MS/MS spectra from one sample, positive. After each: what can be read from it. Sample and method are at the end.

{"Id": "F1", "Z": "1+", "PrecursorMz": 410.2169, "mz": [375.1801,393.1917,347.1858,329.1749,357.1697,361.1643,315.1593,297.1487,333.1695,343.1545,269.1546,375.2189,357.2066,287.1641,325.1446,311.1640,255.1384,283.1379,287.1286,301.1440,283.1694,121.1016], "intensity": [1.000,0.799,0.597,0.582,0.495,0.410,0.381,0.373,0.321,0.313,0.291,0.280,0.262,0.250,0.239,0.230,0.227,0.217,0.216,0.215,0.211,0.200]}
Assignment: C21H32NO7+; most likely C21H28O7 as [M+NH4]+. No structure assigned. Observed at 472 s.
Annotated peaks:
393.1917 = C21H29O7+ (loss of NH3)
357.1697 = C21H25O5+ (loss of 2 H2O + NH3)
347.1858 = C20H27O5+ (loss of CH5NO2)
343.1545 = C20H23O5+ (loss of CH9NO2)
329.1749 = C20H25O4+ (loss of CH7NO3)
325.1446 = C20H21O4+ (loss of CH11NO3)
315.1593 = C19H23O4+ (loss of C2H9NO3)
301.1440 = C18H21O4+
297.1487 = C19H21O3+
287.1641 = C18H23O3+
283.1694 = C19H23O2+
269.1546 = C18H21O2+
121.1016 = C9H13+

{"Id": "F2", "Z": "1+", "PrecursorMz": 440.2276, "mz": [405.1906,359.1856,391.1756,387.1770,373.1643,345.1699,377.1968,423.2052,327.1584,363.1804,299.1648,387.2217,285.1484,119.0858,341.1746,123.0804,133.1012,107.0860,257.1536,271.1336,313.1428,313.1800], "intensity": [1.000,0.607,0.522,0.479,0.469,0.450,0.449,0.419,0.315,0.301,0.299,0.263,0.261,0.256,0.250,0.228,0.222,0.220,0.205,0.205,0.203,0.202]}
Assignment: C22H34NO8+; most likely C22H30O8 as [M+NH4]+. No structure assigned. Observed at 474 s.
Annotated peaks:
391.1756 = C21H27O7+ (loss of CH7NO)
377.1968 = C21H29O6+ (loss of CH5NO2)
363.1804 = C20H27O6+ (loss of C2H7NO2)
359.1856 = C21H27O5+ (loss of CH7NO3)
345.1699 = C20H25O5+ (loss of C2H9NO3)
313.1800 = C20H25O3+
299.1648 = C19H23O3+
257.1536 = C17H21O2+
133.1012 = C10H13+
123.0804 = C8H11O+
119.0858 = C9H11+
107.0860 = C8H11+

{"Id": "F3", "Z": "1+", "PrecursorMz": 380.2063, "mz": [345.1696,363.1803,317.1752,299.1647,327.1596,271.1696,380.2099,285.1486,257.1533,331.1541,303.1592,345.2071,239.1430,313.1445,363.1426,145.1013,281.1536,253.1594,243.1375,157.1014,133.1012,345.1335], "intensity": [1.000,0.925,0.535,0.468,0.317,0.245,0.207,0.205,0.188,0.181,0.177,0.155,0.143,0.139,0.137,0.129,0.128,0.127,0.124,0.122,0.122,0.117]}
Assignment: C20H30NO6+; most likely C20H26O6 as [M+NH4]+. No structure assigned. Observed at 474 s.
Annotated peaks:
380.2099 = C20H30NO6+ (precursor)
363.1803 = C20H27O6+ (loss of NH3)
331.1541 = C19H23O5+ (loss of CH7NO)
327.1596 = C20H23O4+ (loss of 2 H2O + NH3)
317.1752 = C19H25O4+ (loss of CH5NO2)
313.1445 = C19H21O4+ (loss of CH9NO2)
303.1592 = C18H23O4+ (loss of C2H7NO2)
299.1647 = C19H23O3+ (loss of CH7NO3)
285.1486 = C18H21O3+ (loss of C2H9NO3)
281.1536 = C19H21O2+ (loss of CH9NO4)
271.1696 = C18H23O2+
253.1594 = C18H21O+
239.1430 = C17H19O+
157.1014 = C12H13+
145.1013 = C11H13+
133.1012 = C10H13+

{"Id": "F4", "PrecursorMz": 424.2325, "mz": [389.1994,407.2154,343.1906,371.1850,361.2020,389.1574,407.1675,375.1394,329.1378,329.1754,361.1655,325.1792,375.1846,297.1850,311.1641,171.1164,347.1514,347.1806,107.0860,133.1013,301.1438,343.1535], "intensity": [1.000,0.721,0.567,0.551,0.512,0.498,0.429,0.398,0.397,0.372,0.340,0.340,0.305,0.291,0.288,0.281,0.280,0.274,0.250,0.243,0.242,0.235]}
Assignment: C22H34NO7+; most likely C22H30O7 as [M+NH4]+. No structure assigned. Observed at 475 s.

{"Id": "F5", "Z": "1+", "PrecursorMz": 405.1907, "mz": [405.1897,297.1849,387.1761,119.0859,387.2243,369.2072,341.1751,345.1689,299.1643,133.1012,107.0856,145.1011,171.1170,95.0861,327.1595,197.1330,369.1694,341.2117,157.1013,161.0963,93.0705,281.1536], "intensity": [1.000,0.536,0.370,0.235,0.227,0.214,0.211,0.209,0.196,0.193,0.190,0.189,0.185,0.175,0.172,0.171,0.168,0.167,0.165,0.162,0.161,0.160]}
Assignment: C22H29O7+; most likely C22H28O7 as [M+H]+. No structure assigned. Observed at 475 s.
Annotated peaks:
405.1897 = C22H29O7+ (precursor)
341.1751 = C21H25O4+ (loss of CH2O2 + H2O)
327.1595 = C20H23O4+ (loss of C2H6O3)
299.1643 = C19H23O3+
297.1849 = C20H25O2+
281.1536 = C19H21O2+
197.1330 = C15H17+
171.1170 = C13H15+
161.0963 = C11H13O+
157.1013 = C12H13+
145.1011 = C11H13+
133.1012 = C10H13+
119.0859 = C9H11+
107.0856 = C8H11+
95.0861 = C7H11+
93.0705 = C7H9+

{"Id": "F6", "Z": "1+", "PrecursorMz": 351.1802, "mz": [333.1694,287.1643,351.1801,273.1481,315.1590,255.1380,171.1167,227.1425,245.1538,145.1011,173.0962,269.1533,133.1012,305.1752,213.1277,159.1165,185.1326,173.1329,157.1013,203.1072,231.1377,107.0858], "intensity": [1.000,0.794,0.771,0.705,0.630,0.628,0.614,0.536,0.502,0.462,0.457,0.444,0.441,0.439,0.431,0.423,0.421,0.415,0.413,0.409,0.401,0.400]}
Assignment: C19H27O6+; most likely C19H26O6 as [M+H]+. No structure assigned. Observed at 475 s.
Annotated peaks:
351.1801 = C19H27O6+ (precursor)
305.1752 = C18H25O4+ (loss of CH2O2)
287.1643 = C18H23O3+ (loss of CH2O2 + H2O)
255.1380 = C17H19O2+ (loss of C2H8O4)
245.1538 = C16H21O2+
231.1377 = C15H19O2+
213.1277 = C15H17O+
203.1072 = C13H15O2+
185.1326 = C14H17+
173.1329 = C13H17+
171.1167 = C13H15+
159.1165 = C12H15+
157.1013 = C12H13+
145.1011 = C11H13+
133.1012 = C10H13+
107.0858 = C8H11+

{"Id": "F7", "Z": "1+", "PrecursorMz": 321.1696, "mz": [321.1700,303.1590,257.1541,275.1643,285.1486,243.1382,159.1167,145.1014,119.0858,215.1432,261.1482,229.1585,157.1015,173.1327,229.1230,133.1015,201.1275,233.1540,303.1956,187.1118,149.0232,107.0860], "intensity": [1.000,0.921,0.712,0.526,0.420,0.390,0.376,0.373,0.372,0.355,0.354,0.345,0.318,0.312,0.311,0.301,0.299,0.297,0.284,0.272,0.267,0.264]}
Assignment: C18H25O5+; most likely C18H24O5 as [M+H]+. No structure assigned. Observed at 477 s.
Annotated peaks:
321.1700 = C18H25O5+ (precursor)
285.1486 = C18H21O3+ (loss of 2 H2O)
275.1643 = C17H23O3+ (loss of CH2O2)
257.1541 = C17H21O2+ (loss of CH2O2 + H2O)
243.1382 = C16H19O2+ (loss of C2H6O3)
233.1540 = C15H21O2+ (loss of C3H4O3)
229.1585 = C16H21O+ (loss of C2H4O4)
229.1230 = C15H17O2+ (loss of C3H8O3)
215.1432 = C15H19O+
201.1275 = C14H17O+
187.1118 = C13H15O+
173.1327 = C13H17+
159.1167 = C12H15+
157.1015 = C12H13+
149.0232 = C8H5O3+
145.1014 = C11H13+
133.1015 = C10H13+
119.0858 = C9H11+
107.0860 = C8H11+

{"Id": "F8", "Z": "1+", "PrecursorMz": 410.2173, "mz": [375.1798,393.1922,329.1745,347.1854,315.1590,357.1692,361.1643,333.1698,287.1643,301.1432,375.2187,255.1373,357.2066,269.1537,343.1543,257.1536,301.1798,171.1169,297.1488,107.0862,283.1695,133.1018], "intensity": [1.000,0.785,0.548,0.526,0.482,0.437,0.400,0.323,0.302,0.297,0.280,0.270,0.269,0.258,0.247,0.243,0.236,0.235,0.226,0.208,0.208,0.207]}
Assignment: C21H32NO7+; most likely C21H28O7 as [M+NH4]+. No structure assigned. Observed at 479 s.
Annotated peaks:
393.1922 = C21H29O7+ (loss of NH3)
347.1854 = C20H27O5+ (loss of CH5NO2)
343.1543 = C20H23O5+ (loss of CH9NO2)
333.1698 = C19H25O5+ (loss of C2H7NO2)
301.1798 = C19H25O3+
297.1488 = C19H21O3+
287.1643 = C18H23O3+
283.1695 = C19H23O2+
269.1537 = C18H21O2+
257.1536 = C17H21O2+
171.1169 = C13H15+
133.1018 = C10H13+
107.0862 = C8H11+

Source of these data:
Source given for the study: environmental samples
Acquired on: Q Exactive
Study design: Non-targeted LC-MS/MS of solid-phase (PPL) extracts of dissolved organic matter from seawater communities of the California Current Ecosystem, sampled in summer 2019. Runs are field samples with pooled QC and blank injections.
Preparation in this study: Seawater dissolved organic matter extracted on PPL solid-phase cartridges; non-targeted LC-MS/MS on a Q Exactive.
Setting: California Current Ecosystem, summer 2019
Extract: PPL solid-phase extraction
Material: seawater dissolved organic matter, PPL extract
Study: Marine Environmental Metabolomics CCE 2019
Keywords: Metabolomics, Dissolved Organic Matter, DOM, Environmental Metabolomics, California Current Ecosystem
